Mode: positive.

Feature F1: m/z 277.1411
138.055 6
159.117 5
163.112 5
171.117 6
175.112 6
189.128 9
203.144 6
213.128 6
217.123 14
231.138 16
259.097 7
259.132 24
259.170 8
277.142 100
Composition C14H22NaO4+; not identified further. Another ion of the same compound would help confirm this. Elutes at 15.1 min.
Peak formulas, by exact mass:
  159.117 C12H15+
  163.112 C11H15O+
  171.117 C13H15+
  175.112 C12H15O+
  189.128 C13H17O+ loss of CH5NaO3
  203.144 C14H19O+ loss of H3NaO3
  217.123 C14H17O2+ loss of H5NaO2
  277.142 C14H22NaO4+ precursor

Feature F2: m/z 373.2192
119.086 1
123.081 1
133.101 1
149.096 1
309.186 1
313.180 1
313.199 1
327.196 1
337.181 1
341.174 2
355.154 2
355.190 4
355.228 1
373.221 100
Tentative composition C17H34NaO7+. Another ion of the same compound would help confirm this. Elutes at 16.3 min.

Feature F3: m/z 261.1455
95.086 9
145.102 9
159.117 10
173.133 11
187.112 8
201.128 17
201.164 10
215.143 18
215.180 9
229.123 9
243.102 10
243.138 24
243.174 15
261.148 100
By mass alone: 95.086 C7H11+. No confident formula. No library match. Elutes at 16.8 min.

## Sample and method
MS platform: Q Exactive HF
Sample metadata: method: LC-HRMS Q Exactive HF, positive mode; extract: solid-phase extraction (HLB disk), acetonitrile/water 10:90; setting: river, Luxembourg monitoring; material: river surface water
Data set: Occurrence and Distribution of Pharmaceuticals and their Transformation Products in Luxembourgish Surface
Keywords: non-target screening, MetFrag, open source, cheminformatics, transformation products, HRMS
